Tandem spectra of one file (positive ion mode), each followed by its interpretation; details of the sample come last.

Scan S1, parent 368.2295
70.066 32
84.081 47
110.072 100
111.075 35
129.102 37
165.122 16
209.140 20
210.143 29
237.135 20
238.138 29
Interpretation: Likely formula C17H29N5O4 ([M+H]+, ion C17H30N5O4+). Estimated probability 0.79. Eluted at 324 s.
Fragment ions: m/z 237.135 C11H17N4O2+ (C6H13NO2 lost); m/z 209.140 C10H17N4O+ (C7H13NO3 lost); m/z 129.102 C6H13N2O+; m/z 110.072 C5H8N3+; m/z 84.081 C5H10N+; m/z 70.066 C4H8N+
Possible structures for C17H29N5O4 [M+H]+ (probability): 0.14 CCC(C)C(NC(=O)C(NC(=O)C(N)Cc1cnc[nH]1)C(C)C)C(=O)O; 0.12 CC(C)CC(NC(=O)C(NC(=O)C(N)Cc1cnc[nH]1)C(C)C)C(=O)O; 0.05 CCC(C)C(NC(=O)C(N)Cc1cnc[nH]1)C(=O)NC(C(=O)O)C(C)C; 0.69 other

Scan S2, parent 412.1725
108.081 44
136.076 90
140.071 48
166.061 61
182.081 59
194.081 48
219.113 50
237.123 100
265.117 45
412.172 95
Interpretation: By mass alone: 140.071 C7H10NO2+, 136.076 C8H10NO+, 108.081 C7H10N+. Commonly read as 136.076 (tyrosine immonium), though other structures fit. Eluted at 309 s.

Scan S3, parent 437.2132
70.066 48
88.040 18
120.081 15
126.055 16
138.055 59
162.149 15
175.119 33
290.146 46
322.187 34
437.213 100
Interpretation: Tentatively Asp-Arg-Phe, NC(N)=NCCCC(NC(=O)C(N)CC(=O)O)C(=O)NC(Cc1ccccc1)C(=O)O or a related isomer (C19H28N6O6, [M+H]+). Estimated probability 0.56. Eluted at 307 s.
Fragment ions: m/z 437.213 C19H29N6O6+ (precursor); m/z 322.187 C15H24N5O3+ (C4H5NO3 lost); m/z 290.146 C10H20N5O5+ (C9H9NO lost); m/z 175.119 C6H15N4O2+; m/z 162.149 C8H20NO2+; m/z 138.055 C7H8NO2+; m/z 126.055 C6H8NO2+; m/z 120.081 C8H10N+; m/z 88.040 C3H6NO2+; m/z 70.066 C4H8N+
Possible structures for C19H28N6O6 [M+H]+ (probability): 0.56 Asp-Arg-Phe, NC(N)=NCCCC(NC(=O)C(N)CC(=O)O)C(=O)NC(Cc1ccccc1)C(=O)O; 0.44 other

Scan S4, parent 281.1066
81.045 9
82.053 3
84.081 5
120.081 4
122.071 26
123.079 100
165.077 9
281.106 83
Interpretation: [M+H]+ of C12H16N4O2S; best candidate, uncertain: Cc1ncc(Cn2c(C)c(CCO)sc2=O)c(N)n1. Estimated probability 0.66. Eluted at 306 s.
Fragment ions: m/z 281.106 C12H17N4O2S+ (precursor); m/z 165.077 C7H9N4O+ (C5H8OS lost); m/z 123.079 C6H9N3+•; m/z 122.071 C6H8N3+ (C6H9NO2S lost); m/z 84.081 C5H10N+ (C7H7N3O2S lost); m/z 81.045 C4H5N2+
Possible structures for C12H16N4O2S [M+H]+ (probability): 0.66 Cc1ncc(Cn2c(C)c(CCO)sc2=O)c(N)n1; 0.34 other

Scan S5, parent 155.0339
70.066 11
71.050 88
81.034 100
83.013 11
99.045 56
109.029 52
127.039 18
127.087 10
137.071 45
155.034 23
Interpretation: Neutral losses: CO to 127.039, CH2O2 to 109.029, C2H2O3 to 81.034. By mass alone: 127.039 C6H7O3+, 109.029 C6H5O2+, 99.045 C5H7O2+, 83.013 C4H3O2+. Eluted at 347 s.

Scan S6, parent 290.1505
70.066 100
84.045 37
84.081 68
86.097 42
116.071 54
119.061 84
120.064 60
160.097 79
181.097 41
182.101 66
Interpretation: Likely formula C15H19N3O3 ([M+H]+, ion C15H20N3O3+). A better scan would help confirm this. Estimated probability 0.90. Eluted at 335 s.
Fragment ions: m/z 181.097 C9H13N2O2+ (C6H7NO lost); m/z 160.097 C7H14NO3+ (C8H6N2 lost); m/z 119.061 C7H7N2+ (C8H13NO3 lost); m/z 116.071 C5H10NO2+ (C10H10N2O lost); m/z 86.097 C5H12N+; m/z 84.081 C5H10N+; m/z 84.045 C4H6NO+; m/z 70.066 C4H8N+

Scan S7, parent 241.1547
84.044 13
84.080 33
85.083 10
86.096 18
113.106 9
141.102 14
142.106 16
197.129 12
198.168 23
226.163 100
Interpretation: Ion formula probably C12H21N2O3+. Some main peaks are unassigned, so the spectrum may be mixed. Eluted at 338 s.

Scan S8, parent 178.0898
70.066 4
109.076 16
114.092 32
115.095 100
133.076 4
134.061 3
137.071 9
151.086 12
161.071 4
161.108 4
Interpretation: Ion formula probably C7H16NO2S+. The call may need more than this one scan. Some main peaks are unassigned, so the spectrum may be mixed. Eluted at 338 s.

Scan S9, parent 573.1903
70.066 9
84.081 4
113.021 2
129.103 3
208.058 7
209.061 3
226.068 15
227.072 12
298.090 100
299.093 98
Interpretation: Ion formula probably C22H34N2NaO14+. Another ion of the same compound would help confirm this. Estimated probability 0.70. Eluted at 317 s.
Fragment ions: m/z 299.093 C17H15O5+; m/z 298.090 C11H17NNaO7+; m/z 226.068 C8H13NNaO5+; m/z 208.058 C8H11NNaO4+; m/z 70.066 C4H8N+

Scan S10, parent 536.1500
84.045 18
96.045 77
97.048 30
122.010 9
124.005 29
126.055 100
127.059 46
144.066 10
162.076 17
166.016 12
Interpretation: By mass alone: 162.076 C6H12NO4+, 144.066 C6H10NO3+, 126.055 C6H8NO2+, 96.045 C5H6NO+. Eluted at 337 s.

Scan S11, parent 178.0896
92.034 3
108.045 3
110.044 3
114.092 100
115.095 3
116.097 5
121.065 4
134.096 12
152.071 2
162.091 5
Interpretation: Ion formula probably C7H16NO2S+. The call may need more than this one scan. Estimated probability 0.84. Eluted at 315 s.
Fragment ions: m/z 114.092 C6H12NO+ (CH4OS lost)

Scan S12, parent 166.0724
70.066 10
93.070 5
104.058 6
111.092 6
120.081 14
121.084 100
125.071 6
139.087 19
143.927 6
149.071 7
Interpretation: Ion formula probably C6H8N5O+. A better scan would help confirm this. Some main peaks are unassigned, so the spectrum may be mixed. Eluted at 328 s.

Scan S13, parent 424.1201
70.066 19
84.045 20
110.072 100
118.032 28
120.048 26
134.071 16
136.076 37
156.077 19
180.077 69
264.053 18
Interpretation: Ranked ion formulas (unconfirmed): C15H26N3O7S2+ 0.09. By mass alone: 156.077 C6H10N3O2+, 136.076 C8H10NO+, 134.071 C7H8N3+, 110.072 C5H8N3+. Commonly read as 136.076 (tyrosine immonium), 110.072 (histidine immonium), though other structures fit. Eluted at 340 s.

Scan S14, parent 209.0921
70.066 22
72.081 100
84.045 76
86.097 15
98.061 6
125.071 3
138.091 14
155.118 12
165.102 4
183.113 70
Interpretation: Ion formula probably C10H13N2O3+. Estimated probability 0.65. Eluted at 345 s.
Fragment ions: m/z 138.091 C8H12NO+ (C2HNO2 lost); m/z 98.061 C5H8NO+ (C5H5NO2 lost); m/z 84.045 C4H6NO+ (C6H7NO2 lost); m/z 72.081 C4H10N+ (C6H3NO3 lost); m/z 70.066 C4H8N+ (C6H5NO3 lost)

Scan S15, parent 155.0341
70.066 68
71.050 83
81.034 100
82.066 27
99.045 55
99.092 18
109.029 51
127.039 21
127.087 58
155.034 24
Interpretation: Neutral losses: CO to 127.039, CH2O2 to 109.029, C2H2O3 to 81.034. By mass alone: 127.039 C6H7O3+, 109.029 C6H5O2+, 99.045 C5H7O2+, 81.034 C5H5O+. Eluted at 323 s.

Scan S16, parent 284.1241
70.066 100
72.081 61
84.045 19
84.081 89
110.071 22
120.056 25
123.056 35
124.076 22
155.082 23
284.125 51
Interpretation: Ion formula probably C12H18N3O5+. Estimated probability 0.87. Eluted at 324 s.
Fragment ions: m/z 284.125 C12H18N3O5+ (precursor); m/z 155.082 C7H11N2O2+ (C5H7NO3 lost); m/z 124.076 C7H10NO+ (C5H8N2O4 lost); m/z 123.056 C6H7N2O+ (C6H11NO4 lost); m/z 120.056 C6H6N3+ (C6H12O5 lost); m/z 110.071 C5H8N3+ (C7H10O5 lost); m/z 84.081 C5H10N+; m/z 84.045 C4H6NO+; m/z 72.081 C4H10N+; m/z 70.066 C4H8N+
Possible structures for C12H17N3O5 [M+H]+ (probability): 0.20 Cyclopetide 2, O=C(O)CCC1N=C(O)C2CCCN2C(=O)CN=C1O; 0.03 CC1OC(=O)C2CCCN2C(=O)CNC(=O)CNC1=O (in silico); 0.77 other

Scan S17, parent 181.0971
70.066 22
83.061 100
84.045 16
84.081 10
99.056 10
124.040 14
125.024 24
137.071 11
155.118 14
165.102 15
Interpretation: Ion formula probably C9H13N2O2+. Estimated probability 0.87. Eluted at 314 s.
Fragment ions: m/z 137.071 C7H9N2O+ (C2H4O lost); m/z 124.040 C6H6NO2+ (C3H7N lost); m/z 99.056 C4H7N2O+ (C5H6O lost); m/z 84.081 C5H10N+ (C4H3NO2 lost); m/z 84.045 C4H6NO+ (C5H7NO lost); m/z 83.061 C4H7N2+ (C5H6O2 lost); m/z 70.066 C4H8N+ (C5H5NO2 lost)

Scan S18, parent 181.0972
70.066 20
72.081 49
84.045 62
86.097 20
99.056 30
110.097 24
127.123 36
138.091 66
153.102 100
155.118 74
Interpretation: Ion formula probably C9H13N2O2+. Estimated probability 0.86. Eluted at 339 s.
Fragment ions: m/z 153.102 C8H13N2O+ (CO lost); m/z 138.091 C8H12NO+ (HNCO lost); m/z 110.097 C7H12N+ (C2HNO2 lost); m/z 99.056 C4H7N2O+ (C5H6O lost); m/z 84.045 C4H6NO+ (C5H7NO lost); m/z 72.081 C4H10N+ (C5H3NO2 lost); m/z 70.066 C4H8N+ (C5H5NO2 lost)

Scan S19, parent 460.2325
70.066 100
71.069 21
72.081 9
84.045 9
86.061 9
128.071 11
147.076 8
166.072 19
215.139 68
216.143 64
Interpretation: By mass alone: 166.072 C6H8N5O+, 147.076 C5H11N2O3+, 128.071 C6H10NO2+, 86.061 C4H8NO+. Eluted at 322 s.

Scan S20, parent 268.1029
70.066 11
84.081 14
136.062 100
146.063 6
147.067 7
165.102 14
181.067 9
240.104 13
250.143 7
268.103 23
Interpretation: Neutral losses: C5H8O4 to 136.062. By mass alone: 147.067 C7H7N4+, 136.062 C5H6N5+. Commonly read as 136.062 (protonated adenine), though other structures fit. Eluted at 308 s.

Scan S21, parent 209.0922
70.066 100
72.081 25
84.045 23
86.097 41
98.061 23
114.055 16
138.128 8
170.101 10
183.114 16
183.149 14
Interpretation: Ion formula probably C10H13N2O3+. Estimated probability 0.75. Eluted at 321 s.
Fragment ions: m/z 114.055 C5H8NO2+ (C5H5NO lost); m/z 98.061 C5H8NO+ (C5H5NO2 lost); m/z 84.045 C4H6NO+ (C6H7NO2 lost); m/z 72.081 C4H10N+ (C6H3NO3 lost); m/z 70.066 C4H8N+ (C6H5NO3 lost)

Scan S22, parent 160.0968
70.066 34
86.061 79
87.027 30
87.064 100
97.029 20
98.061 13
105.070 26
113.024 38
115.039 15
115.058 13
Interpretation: The ion is C7H14NO3+. Some main peaks are unassigned, so the spectrum may be mixed. Eluted at 304 s.

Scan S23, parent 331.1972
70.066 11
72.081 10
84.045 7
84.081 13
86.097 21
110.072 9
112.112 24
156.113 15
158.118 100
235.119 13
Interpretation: Ion formula probably C14H27N4O5+. Estimated probability 0.58. Eluted at 319 s.
Fragment ions: m/z 235.119 C11H15N4O2+ (C3H12O3 lost); m/z 158.118 C8H16NO2+ (C6H11N3O3 lost); m/z 156.113 C7H14N3O+ (C7H13NO4 lost); m/z 112.112 C7H14N+; m/z 110.072 C5H8N3+; m/z 86.097 C5H12N+; m/z 84.081 C5H10N+; m/z 84.045 C4H6NO+; m/z 72.081 C4H10N+; m/z 70.066 C4H8N+

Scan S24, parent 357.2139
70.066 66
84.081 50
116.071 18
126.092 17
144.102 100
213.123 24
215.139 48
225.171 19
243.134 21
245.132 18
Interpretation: Likely formula C16H28N4O5 ([M+H]+, ion C16H29N4O5+). Estimated probability 0.77. Eluted at 342 s.
Fragment ions: m/z 243.134 C11H19N2O4+ (C5H10N2O lost); m/z 225.171 C11H21N4O+ (C5H8O4 lost); m/z 215.139 C10H19N2O3+ (C6H10N2O2 lost); m/z 213.123 C10H17N2O3+ (C6H12N2O2 lost); m/z 144.102 C7H14NO2+; m/z 126.092 C7H12NO+; m/z 116.071 C5H10NO2+; m/z 84.081 C5H10N+; m/z 70.066 C4H8N+

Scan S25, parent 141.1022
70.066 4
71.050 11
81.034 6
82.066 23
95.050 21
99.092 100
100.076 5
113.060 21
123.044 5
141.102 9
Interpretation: Likely formula C7H12N2O ([M+H]+, ion C7H13N2O+). Estimated probability 0.87. Eluted at 336 s.
Fragment ions: m/z 141.102 C7H13N2O+ (precursor); m/z 100.076 C5H10NO+ (C2H3N lost); m/z 99.092 C5H11N2+ (C2H2O lost); m/z 95.050 C6H7O+ (CH6N2 lost); m/z 82.066 C5H8N+ (C2H5NO lost); m/z 81.034 C5H5O+ (C2H8N2 lost); m/z 71.050 C4H7O+ (C3H6N2 lost); m/z 70.066 C4H8N+ (C3H5NO lost)
Possible structures for C7H12N2O [M+H]+ (probability): 0.45 N-(4-cyanobutyl)acetamide, CC(=O)NCCCCC#N; 0.55 other

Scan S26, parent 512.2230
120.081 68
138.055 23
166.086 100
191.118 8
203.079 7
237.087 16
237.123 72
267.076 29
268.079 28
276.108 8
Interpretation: By mass alone: 138.055 C7H8NO2+, 120.081 C8H10N+. Commonly read as 120.081 (phenylalanine immonium), though other structures fit. Eluted at 346 s.

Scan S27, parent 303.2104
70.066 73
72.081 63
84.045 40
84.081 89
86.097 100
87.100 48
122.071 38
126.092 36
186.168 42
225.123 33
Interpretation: By mass alone: 126.092 C7H12NO+, 86.097 C5H12N+, 84.081 C5H10N+, 84.045 C4H6NO+. Commonly read as 86.097 (leucine or isoleucine immonium), 84.081 (lysine or pipecolate immonium), 84.045 (glutamate or glutamine fragment), though other structures fit. Eluted at 308 s.

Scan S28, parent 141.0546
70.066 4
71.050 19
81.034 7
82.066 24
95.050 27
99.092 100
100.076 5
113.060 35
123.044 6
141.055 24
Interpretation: The ion is C7H9O3+. Some main peaks are unassigned, so the spectrum may be mixed. Eluted at 337 s.

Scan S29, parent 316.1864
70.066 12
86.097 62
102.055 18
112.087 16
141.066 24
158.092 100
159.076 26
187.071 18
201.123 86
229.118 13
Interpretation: Ion formula probably C14H26N3O5+. Estimated probability 0.81. Eluted at 315 s.
Fragment ions: m/z 229.118 C10H17N2O4+ (C4H9NO lost); m/z 201.123 C9H17N2O3+ (C5H9NO2 lost); m/z 187.071 C7H11N2O4+ (C7H15NO lost); m/z 159.076 C6H11N2O3+ (C8H15NO2 lost); m/z 158.092 C6H12N3O2+ (C8H14O3 lost); m/z 141.066 C6H9N2O2+ (C8H17NO3 lost); m/z 112.087 C5H10N3+; m/z 102.055 C4H8NO2+; m/z 86.097 C5H12N+; m/z 70.066 C4H8N+

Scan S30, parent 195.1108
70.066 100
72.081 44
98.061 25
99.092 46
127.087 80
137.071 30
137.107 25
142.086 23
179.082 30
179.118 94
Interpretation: By mass alone: 142.086 C7H12NO2+, 137.107 C8H13N2+, 127.087 C6H11N2O+, 99.092 C5H11N2+, 98.061 C5H8NO+. Eluted at 303 s.

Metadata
Study organism: Streptomyces
Instrument: Q Exactive
Study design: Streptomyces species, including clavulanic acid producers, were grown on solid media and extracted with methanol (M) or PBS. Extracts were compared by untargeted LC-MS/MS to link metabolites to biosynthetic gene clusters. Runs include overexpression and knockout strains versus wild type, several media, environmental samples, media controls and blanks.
Run details: extract: methanol; genotype: wild type; medium: SY
Project: Comparative genomics metabolomics analysis of Streptomyces species
